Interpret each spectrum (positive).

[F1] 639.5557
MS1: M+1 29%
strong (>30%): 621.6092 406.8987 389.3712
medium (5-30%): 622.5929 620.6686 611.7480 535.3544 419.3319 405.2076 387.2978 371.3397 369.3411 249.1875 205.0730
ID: Tentative composition C39H75O6+. This scan alone may not settle the call. Much of the strong signal is not assigned to this ion. Elutes at 5747 s. CE 35.

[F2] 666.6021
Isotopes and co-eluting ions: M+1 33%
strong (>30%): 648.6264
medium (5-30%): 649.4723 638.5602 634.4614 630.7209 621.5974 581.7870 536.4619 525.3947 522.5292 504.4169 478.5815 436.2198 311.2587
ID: Tentative composition C41H80NO5+. This scan alone may not settle the call. Much of the strong signal is not assigned to this ion. Elutes at 5748 s. CE 35.

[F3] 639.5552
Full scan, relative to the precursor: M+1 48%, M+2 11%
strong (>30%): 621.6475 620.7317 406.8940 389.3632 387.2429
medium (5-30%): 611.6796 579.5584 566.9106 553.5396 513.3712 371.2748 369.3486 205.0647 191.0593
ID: Tentative composition C39H75O6+. This scan alone may not settle the call. Much of the strong signal is not assigned to this ion. Elutes at 5749 s. CE 35.

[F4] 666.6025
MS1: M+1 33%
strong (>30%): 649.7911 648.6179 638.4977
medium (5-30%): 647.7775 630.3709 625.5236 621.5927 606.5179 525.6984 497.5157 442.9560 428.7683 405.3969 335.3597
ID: Tentative composition C41H80NO5+. This scan alone may not settle the call. Much of the strong signal is not assigned to this ion. Elutes at 5750 s. CE 35.

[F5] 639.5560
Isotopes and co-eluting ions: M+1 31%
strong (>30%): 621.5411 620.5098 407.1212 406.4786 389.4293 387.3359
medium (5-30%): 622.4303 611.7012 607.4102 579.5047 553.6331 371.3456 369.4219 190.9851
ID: Tentative composition C39H75O6+. This scan alone may not settle the call. Much of the strong signal is not assigned to this ion. Elutes at 5751 s. CE 35.

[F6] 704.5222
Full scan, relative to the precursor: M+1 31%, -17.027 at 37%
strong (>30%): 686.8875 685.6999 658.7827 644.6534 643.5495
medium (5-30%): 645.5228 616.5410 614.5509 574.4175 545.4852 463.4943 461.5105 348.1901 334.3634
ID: Tentative composition C38H75NO8P+. Much of the strong signal is not assigned to this ion. Elutes at 5751 s. CE 35.

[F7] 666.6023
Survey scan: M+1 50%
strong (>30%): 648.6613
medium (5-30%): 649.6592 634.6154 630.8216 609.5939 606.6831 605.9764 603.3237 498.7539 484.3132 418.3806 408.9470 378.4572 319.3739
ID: Tentative composition C41H80NO5+. This scan alone may not settle the call. Much of the strong signal is not assigned to this ion. Elutes at 5752 s. CE 35.

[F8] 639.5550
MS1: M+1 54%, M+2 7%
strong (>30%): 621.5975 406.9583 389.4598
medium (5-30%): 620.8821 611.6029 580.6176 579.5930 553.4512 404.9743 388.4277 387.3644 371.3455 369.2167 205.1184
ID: Tentative composition C39H75O6+. This scan alone may not settle the call. Much of the strong signal is not assigned to this ion. Elutes at 5753 s. CE 35.

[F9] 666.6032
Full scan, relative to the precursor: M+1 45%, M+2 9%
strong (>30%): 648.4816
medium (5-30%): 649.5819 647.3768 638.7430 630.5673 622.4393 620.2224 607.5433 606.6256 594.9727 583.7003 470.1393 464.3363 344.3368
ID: Tentative composition C41H80NO5+. This scan alone may not settle the call. Much of the strong signal is not assigned to this ion. Elutes at 5754 s. CE 35.

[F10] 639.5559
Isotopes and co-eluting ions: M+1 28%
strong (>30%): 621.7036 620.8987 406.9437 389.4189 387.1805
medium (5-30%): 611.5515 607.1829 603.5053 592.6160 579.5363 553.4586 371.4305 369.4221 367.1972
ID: Tentative composition C39H75O6+. This scan alone may not settle the call. Much of the strong signal is not assigned to this ion. Elutes at 5754 s. CE 35.

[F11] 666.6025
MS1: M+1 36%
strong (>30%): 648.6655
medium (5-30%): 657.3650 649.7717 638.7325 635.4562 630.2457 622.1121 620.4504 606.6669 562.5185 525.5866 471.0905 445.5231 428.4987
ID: Tentative composition C41H80NO5+. This scan alone may not settle the call. Much of the strong signal is not assigned to this ion. Elutes at 5756 s. CE 35.

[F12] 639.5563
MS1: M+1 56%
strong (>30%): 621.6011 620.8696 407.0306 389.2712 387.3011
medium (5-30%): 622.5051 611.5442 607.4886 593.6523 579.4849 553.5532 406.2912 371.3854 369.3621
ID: Tentative composition C39H75O6+. This scan alone may not settle the call. Much of the strong signal is not assigned to this ion. Elutes at 5757 s. CE 35.

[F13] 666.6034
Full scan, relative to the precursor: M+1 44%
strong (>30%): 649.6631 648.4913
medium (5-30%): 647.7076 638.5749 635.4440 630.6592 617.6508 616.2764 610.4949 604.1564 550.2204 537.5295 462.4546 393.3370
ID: Tentative composition C41H80NO5+. Much of the strong signal is not assigned to this ion. Elutes at 5758 s. CE 35.

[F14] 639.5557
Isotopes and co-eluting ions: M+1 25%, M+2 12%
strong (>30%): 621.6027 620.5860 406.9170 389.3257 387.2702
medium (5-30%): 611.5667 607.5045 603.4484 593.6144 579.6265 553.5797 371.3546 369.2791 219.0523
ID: Tentative composition C39H75O6+. This scan alone may not settle the call. Much of the strong signal is not assigned to this ion. Elutes at 5759 s. CE 35.

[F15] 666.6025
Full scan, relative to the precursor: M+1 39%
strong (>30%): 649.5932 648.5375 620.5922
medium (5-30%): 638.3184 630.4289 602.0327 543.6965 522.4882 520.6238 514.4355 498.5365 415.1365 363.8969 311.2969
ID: Tentative composition C41H80NO5+. This scan alone may not settle the call. Much of the strong signal is not assigned to this ion. Elutes at 5760 s. CE 35.

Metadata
Listed for the study as a whole: Petroselinum crispum, blank sample
Acquired on: LTQ-FT (Thermo Fisher Scientific)
Sample: organism: Petroselinum crispum; tissue: root; treatment: cultivation shelf grown
Project: LC-MS analysis of parsley
Accession: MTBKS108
